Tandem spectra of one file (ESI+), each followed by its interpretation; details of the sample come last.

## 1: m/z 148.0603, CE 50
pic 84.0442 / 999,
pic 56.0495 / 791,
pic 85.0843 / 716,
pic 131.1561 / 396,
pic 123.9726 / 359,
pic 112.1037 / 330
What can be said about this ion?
Composition C5H10NO4+; not identified further. This scan alone may not settle the call. Some main peaks are unassigned, so the spectrum may be mixed. The spectrum may be mixed. Eluted at 16.7 min.

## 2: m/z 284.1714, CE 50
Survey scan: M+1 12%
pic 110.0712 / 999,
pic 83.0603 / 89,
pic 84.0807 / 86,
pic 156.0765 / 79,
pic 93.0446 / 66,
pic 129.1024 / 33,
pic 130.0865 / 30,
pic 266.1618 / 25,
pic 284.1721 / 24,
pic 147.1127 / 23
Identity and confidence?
Tentatively Histidinyl-Lysine, NCCCCC(NC(=O)C(N)Cc1c[nH]cn1)C(=O)O or a related isomer (C12H21N5O3, [M+H]+). Likely class: Carboxylic acids and derivatives. Eluted at 16.6 min.
Possible structures for C12H21N5O3 [M+H]+ (probability): Histidinyl-Lysine, NCCCCC(NC(=O)C(N)Cc1c[nH]cn1)C(=O)O 0.33 | lysylhistidine, NCCCCC(N)C(=O)NC(Cc1cnc[nH]1)C(=O)O 0.14 | none of these 0.53
Assigned peaks: 83.0603 = C4H7N2+ | 84.0807 = C5H10N+ | 93.0446 = C5H5N2+ (loss of C7H17N3O3) | 110.0712 = C5H8N3+ (loss of C7H14N2O3) | 156.0765 = C6H10N3O2+ (loss of C6H12N2O) | 284.1721 = C12H22N5O3+ precursor

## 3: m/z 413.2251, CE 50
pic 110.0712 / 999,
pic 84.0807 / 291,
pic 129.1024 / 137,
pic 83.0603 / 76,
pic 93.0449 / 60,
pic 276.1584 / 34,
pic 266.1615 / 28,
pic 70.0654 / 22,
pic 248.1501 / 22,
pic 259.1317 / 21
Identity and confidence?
Best ion formula, uncertain: C16H29N8O5+. The spectrum may be mixed. Eluted at 16.6 min.
Assigned peaks: 83.0603 = C4H7N2+ | 84.0807 = C5H10N+ | 93.0449 = C5H5N2+ | 110.0712 = C5H8N3+ | 129.1024 = C6H13N2O+

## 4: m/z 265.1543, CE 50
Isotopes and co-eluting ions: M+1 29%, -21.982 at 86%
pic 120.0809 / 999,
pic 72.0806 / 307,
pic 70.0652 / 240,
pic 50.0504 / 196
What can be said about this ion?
Likely Phenylalanylvaline, CC(C)C(NC(=O)C(N)Cc1ccccc1)C(=O)O or a close isomer (C14H20N2O3, [M+H]+). Likely class: Carboxylic acids and derivatives. Eluted at 16.7 min.
Possible structures for C14H20N2O3 [M+H]+ (probability): Phenylalanylvaline, CC(C)C(NC(=O)C(N)Cc1ccccc1)C(=O)O 0.15 | Valylphenylalanine, CC(C)C(N)C(=O)NC(Cc1ccccc1)C(=O)O 0.08 | none of these 0.77
Assigned peaks: 70.0652 = C4H8N+ (loss of C10H13NO3) | 72.0806 = C4H10N+ (loss of C10H11NO3) | 120.0809 = C8H10N+ (loss of C6H11NO3)

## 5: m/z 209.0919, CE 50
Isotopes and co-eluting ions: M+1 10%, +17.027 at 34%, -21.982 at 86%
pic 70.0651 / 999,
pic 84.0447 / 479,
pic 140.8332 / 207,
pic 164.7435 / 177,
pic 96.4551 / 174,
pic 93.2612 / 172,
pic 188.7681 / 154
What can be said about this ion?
Composition C10H13N2O3+; not identified further. Eluted at 16.7 min.
Possible structures for C10H14N2O4 [M+H-H2O]+ (probability): PyroGlu-Pro, O=C1CCC(C(=O)N2CCCC2C(=O)O)N1 0.10 | none of these 0.90
Assigned peaks: 70.0651 = C4H8N+ (loss of C6H5NO3) | 84.0447 = C4H6NO+ (loss of C6H7NO2)

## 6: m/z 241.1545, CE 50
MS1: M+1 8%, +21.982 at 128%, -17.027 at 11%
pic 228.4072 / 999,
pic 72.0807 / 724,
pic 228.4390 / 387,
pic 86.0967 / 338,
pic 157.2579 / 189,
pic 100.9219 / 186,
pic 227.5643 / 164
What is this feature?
Composition C12H21N2O3+; not identified further. Some main peaks are unassigned, so the spectrum may be mixed. Eluted at 16.7 min.

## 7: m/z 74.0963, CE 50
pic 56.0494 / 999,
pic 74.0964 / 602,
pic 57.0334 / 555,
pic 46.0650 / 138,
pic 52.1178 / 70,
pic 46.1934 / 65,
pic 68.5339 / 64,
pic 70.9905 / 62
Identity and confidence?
Best ion formula, uncertain: C4H12N+. The spectrum may be mixed. Eluted at 16.7 min.

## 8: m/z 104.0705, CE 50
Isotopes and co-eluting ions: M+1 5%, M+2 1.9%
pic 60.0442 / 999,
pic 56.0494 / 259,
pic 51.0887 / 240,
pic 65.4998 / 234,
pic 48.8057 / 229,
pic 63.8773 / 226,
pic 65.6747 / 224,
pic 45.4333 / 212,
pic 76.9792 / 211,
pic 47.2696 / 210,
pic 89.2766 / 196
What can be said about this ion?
Likely formula C4H9NO2 ([M+H]+, ion C4H10NO2+). Some main peaks are unassigned, so the spectrum may be mixed. Eluted at 16.6 min.

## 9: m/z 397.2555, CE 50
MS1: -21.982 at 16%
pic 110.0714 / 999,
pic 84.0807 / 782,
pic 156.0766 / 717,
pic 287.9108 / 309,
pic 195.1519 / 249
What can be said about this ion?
Tentatively leucylhistidyllysine, CC(C)CC(N)C(=O)NC(Cc1cnc[nH]1)C(=O)NC(CCCCN)C(=O)O or a related isomer (C18H32N6O4, [M+H]+). This scan alone may not settle the call. Eluted at 16.7 min.
Assigned peaks: 84.0807 = C5H10N+ | 110.0714 = C5H8N3+ | 156.0766 = C6H10N3O2+

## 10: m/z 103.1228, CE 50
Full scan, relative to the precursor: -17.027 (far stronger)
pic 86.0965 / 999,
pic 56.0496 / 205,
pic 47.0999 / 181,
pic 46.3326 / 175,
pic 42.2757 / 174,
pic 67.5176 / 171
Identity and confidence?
Likely formula C5H14N2 ([M+H]+, ion C5H15N2+). Likely class: Organonitrogen compounds. Eluted at 16.6 min.
Possible structures for C5H14N2 [M+H]+ (probability): Cadaverine, NCCCCCN 0.05 | 1-N',2-dimethylpropane-1,1-diamine, CNC(N)C(C)C 0.05 | Dimethylaminopropylamine, CN(C)CCCN 0.05 | N-Isopropylethylenediamine, CC(C)NCCN 0.05 | N'-methyl-N'-propan-2-ylmethanediamine, CC(C)N(C)CN 0.03 | none of these 0.77
Assigned peaks: 56.0496 = C3H6N+ (loss of C2H9N) | 86.0965 = C5H12N+ (loss of NH3)

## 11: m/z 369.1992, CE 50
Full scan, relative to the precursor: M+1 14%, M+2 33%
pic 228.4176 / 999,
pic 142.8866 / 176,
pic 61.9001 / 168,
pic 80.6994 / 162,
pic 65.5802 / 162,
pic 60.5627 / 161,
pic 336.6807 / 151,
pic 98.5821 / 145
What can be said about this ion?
Composition C14H25N8O4+; not identified further. This scan alone may not settle the call. Some main peaks are unassigned, so the spectrum may be mixed. Eluted at 16.7 min.

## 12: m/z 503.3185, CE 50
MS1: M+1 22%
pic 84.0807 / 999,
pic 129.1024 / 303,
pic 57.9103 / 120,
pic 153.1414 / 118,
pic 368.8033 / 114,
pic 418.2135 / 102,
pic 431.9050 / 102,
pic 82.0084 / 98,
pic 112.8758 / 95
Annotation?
Fragments with one fitting formula: 129.1024 C6H13N2O+, 84.0807 C5H10N+. Commonly read as 84.0807 (lysine or pipecolate immonium), though other structures fit. Eluted at 16.7 min.

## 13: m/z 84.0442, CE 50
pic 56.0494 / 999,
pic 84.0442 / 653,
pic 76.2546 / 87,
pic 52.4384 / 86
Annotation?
Likely formula C4H5NO ([M+H]+, ion C4H6NO+). This scan alone may not settle the call. The spectrum may be mixed. Eluted at 16.7 min.
Assigned peaks: 56.0494 = C3H6N+ (loss of CO) | 84.0442 = C4H6NO+ precursor

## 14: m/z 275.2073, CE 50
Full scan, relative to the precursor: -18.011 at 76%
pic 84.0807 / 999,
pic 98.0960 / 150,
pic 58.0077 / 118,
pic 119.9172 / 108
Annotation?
Best ion formula, uncertain: C12H27N4O3+. Likely class: Carboxylic acids and derivatives. Eluted at 16.7 min.
Assigned peaks: 84.0807 = C5H10N+ (loss of C7H17N3O3) | 98.0960 = C6H12N+ (loss of C6H15N3O3)

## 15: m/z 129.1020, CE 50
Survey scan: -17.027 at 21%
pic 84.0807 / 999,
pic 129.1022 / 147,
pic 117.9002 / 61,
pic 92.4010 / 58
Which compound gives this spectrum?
Likely formula C6H12N2O ([M+H]+, ion C6H13N2O+). This scan alone may not settle the call. Eluted at 16.7 min.
Possible structures for C6H12N2O [M+H]+ (probability): NC1CCCCNC1=O 0.31 | none of these 0.69
Assigned peaks: 84.0807 = C5H10N+ (loss of CH3NO) | 129.1022 = C6H13N2O+ precursor

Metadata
Source: Escherichia coli
MS platform: Thermo Orbitrap Exploris 240
Material: culture supernatant
Strain: clinical isolate
Time: 2 h
Treatment: untreated growth control
Sample: timepoint: 2h; sample source: E coli bacteria medium supernatant
Data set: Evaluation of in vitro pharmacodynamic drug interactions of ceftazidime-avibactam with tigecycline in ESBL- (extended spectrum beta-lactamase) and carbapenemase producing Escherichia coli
